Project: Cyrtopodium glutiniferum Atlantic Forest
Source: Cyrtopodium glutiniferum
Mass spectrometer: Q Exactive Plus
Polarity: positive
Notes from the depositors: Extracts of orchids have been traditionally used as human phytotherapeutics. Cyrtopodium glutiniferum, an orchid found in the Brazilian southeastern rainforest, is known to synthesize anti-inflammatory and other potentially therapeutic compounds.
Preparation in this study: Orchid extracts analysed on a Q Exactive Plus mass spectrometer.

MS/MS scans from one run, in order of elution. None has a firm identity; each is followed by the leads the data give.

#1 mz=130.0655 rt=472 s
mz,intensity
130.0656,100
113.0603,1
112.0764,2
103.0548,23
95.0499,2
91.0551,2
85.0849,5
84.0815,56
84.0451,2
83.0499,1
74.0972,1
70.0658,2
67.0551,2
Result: Ion formula probably C9H8N+. The call may need more than this one scan.

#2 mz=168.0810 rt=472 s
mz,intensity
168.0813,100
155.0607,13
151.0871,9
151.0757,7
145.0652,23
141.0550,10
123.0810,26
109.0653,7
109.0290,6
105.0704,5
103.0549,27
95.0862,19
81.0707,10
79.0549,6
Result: Fragments with one fitting formula: 79.0549 C6H7+. No confident formula. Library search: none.

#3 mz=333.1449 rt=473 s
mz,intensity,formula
333.1449,14,C17H21N2O5+ (precursor)
299.1117,9,
298.1078,38,
280.0976,10,C17H14NO3+ (2 H2O + NH3 lost)
273.1240,33,C15H17N2O3+ (C2H4O2 lost)
257.1012,7,
256.0973,29,C15H14NO3+ (C2H7NO2 lost)
255.1133,8,C15H15N2O2+ (C2H6O3 lost)
230.1181,12,C14H16NO2+ (C3H5NO3 lost)
228.1024,24,C14H14NO2+ (C3H7NO3 lost)
156.1387,8,
122.0686,8,
121.0653,100,C8H9O+
109.0289,17,C6H5O2+
Result: Ion formula probably C17H21N2O5+. Estimated probability 0.79.

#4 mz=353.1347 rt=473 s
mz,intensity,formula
353.1352,43,C16H21N2O7+ (precursor)
335.1250,11,C16H19N2O6+ (H2O lost)
310.1484,13,
309.1454,59,C15H21N2O5+ (CO2 lost)
291.1346,16,C15H19N2O4+ (CH2O3 lost)
217.1553,11,
189.1030,14,C11H13N2O+ (C5H8O6 lost)
176.0907,15,
175.0872,100,C10H11N2O+ (C6H10O6 lost)
173.1080,13,C11H13N2+ (C5H8O7 lost)
159.0922,14,C10H11N2+ (C6H10O7 lost)
147.0922,24,C9H11N2+
137.0602,19,C8H9O2+
72.0817,14,C4H10N+
Result: [M+H]+ of C16H20N2O7, probably Cc1cc2nc(C(=O)O)c(=O)n(CC(O)C(O)C(O)CO)c2cc1C. Estimated probability 0.71.
Chance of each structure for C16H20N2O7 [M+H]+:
- Cc1cc2nc(C(=O)O)c(=O)n(CC(O)C(O)C(O)CO)c2cc1C, p=0.71
- something else, p=0.29

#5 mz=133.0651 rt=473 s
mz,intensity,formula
133.0653,100,C9H9O+ (precursor)
131.0860,2,
116.0712,6,
115.0546,6,C9H7+ (H2O lost)
106.0738,7,
106.0657,4,
105.0705,61,C8H9+ (CO lost)
103.0547,5,C8H7+ (CH2O lost)
93.0706,2,
92.0583,10,
91.0549,20,C7H7+ (C2H2O lost)
88.0765,5,
79.0550,7,C6H7+ (C3H2O lost)
70.0659,3,
Result: Ion formula C9H9O+; adduct and structure open. A better scan would help confirm this. Estimated probability 0.98.

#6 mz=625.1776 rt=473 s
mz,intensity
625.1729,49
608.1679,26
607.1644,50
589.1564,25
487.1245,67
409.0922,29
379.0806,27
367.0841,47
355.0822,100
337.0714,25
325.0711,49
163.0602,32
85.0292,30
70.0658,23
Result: Fragments with one fitting formula: 85.0292 C4H5O2+, 70.0658 C4H8N+. Often a marker: 70.0658 (proline immonium); isomers are possible. No confident formula. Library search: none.

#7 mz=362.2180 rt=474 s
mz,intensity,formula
362.2180,56,C17H32NO7+ (precursor)
274.1299,8,C12H20NO6+ (C5H12O lost)
256.1190,3,
215.1030,5,
137.0601,4,
130.0868,22,C6H12NO2+
128.0707,4,
127.0395,5,C6H7O3+
116.0713,6,C5H10NO2+
109.0291,4,
98.0608,7,C5H8NO+
85.0292,5,C4H5O2+
71.0693,4,
70.0660,100,C4H8N+
Result: Ion formula probably C17H32NO7+. This ion alone may not settle the call. Estimated probability 0.88.

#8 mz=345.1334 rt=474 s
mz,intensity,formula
199.1082,9,
160.0611,41,
152.0713,5,
142.0504,34,
137.0602,85,C8H9O2+
114.0556,80,
112.0761,12,
110.0279,6,
107.0498,100,C7H7O+
100.0766,7,
87.0449,16,C4H7O2+
86.0609,8,
82.0661,7,
70.0660,7,
Result: Ion formula probably C19H21O6+. A better scan would help confirm this. Estimated probability 0.82.

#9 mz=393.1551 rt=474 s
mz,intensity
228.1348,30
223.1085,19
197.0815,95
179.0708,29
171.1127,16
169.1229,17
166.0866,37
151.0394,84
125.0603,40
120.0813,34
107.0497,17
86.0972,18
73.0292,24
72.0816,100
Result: Possibly a dimer of the ion at 197.0815. Fragments with one fitting formula: 169.1229 C10H17O2+, 151.0394 C8H7O3+, 125.0603 C7H9O2+, 120.0813 C8H10N+, 107.0497 C7H7O+, 86.0972 C5H12N+, 73.0292 C3H5O2+, 72.0816 C4H10N+. Often a marker: 120.0813 (phenylalanine immonium), 86.0972 (leucine or isoleucine immonium); isomers are possible. No confident formula. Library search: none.

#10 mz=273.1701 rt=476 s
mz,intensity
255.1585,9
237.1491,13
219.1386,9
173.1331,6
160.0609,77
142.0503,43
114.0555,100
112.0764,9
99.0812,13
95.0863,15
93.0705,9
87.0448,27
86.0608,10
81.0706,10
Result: Ion formula probably C14H25O5+. Some main peaks are unassigned, so the spectrum may be mixed.

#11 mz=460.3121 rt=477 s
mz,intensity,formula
460.3130,100,C20H46NO10+ (precursor)
416.2612,25,
415.2550,83,C18H39O10+ (C2H7N lost)
231.0768,35,
177.1126,19,C8H17O4+
151.0393,37,C8H7O3+
137.0598,18,C8H9O2+
133.0863,41,C6H13O3+
107.0499,34,C7H7O+
89.0605,59,C4H9O2+
86.0971,28,
84.0815,14,
72.0815,13,
70.0658,19,
Result: Ion formula probably C20H46NO10+. Class: Organooxygen compounds. A better scan would help confirm this. Estimated probability 0.88.

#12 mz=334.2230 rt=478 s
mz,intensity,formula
318.0988,37,
290.1031,92,
244.0976,99,
216.1027,31,
171.0440,39,
161.0601,100,C10H9O2+ (C6H23NO4 lost)
130.0504,61,C5H8NO3+
117.0704,65,C9H9+
116.0713,37,C5H10NO2+
107.0497,51,C7H7O+
105.0704,42,C8H9+
85.0292,44,C4H5O2+
84.0452,81,C4H6NO+
56.0504,65,C3H6N+
Result: Ion formula probably C16H32NO6+. A better scan would help confirm this. Estimated probability 0.82.

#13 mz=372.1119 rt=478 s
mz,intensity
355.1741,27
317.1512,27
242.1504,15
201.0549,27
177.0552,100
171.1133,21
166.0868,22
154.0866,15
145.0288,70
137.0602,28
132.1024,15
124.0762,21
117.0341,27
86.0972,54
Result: Fragments with one fitting formula: 171.1133 C8H15N2O2+, 154.0866 C8H12NO2+, 132.1024 C6H14NO2+, 124.0762 C7H10NO+, 86.0972 C5H12N+. Often a marker: 86.0972 (leucine or isoleucine immonium); isomers are possible. Ranked ion formulas (unconfirmed): C19H19ClN3O3+ (75% of fragment height). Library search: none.

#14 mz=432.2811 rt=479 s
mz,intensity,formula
432.2791,14,C18H42NO10+ (precursor)
416.2604,18,
415.2550,76,C18H39O10+ (NH3 lost)
295.1229,3,
177.1127,16,C8H17O4+ from *CCOCCOCCOCCO
133.0865,53,C6H13O3+ from *CCOCCOCCO
107.0701,3,
89.0604,100,C4H9O2+ from *CCOCCO
87.0448,3,
Result: [M+NH4]+ of C18H38O10, probably Nonaethylene glycol, OCCOCCOCCOCCOCCOCCOCCOCCOCCO. Class: Organooxygen compounds. Estimated probability 0.86.
Chance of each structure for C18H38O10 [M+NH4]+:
- Nonaethylene glycol, OCCOCCOCCOCCOCCOCCOCCOCCOCCO, p=0.86
- something else, p=0.14

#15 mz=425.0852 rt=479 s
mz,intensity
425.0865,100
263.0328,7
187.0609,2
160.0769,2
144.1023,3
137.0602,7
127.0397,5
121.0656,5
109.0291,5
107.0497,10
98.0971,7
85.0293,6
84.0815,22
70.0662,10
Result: Precursor loses C6H10O5 to 263.0328. Fragments with one fitting formula: 144.1023 C7H14NO2+, 127.0397 C6H7O3+, 121.0656 C8H9O+, 109.0291 C6H5O2+, 107.0497 C7H7O+, 98.0971 C6H12N+, 85.0293 C4H5O2+, 84.0815 C5H10N+. Often a marker: 84.0815 (lysine or pipecolate immonium); isomers are possible. No confident formula. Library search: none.
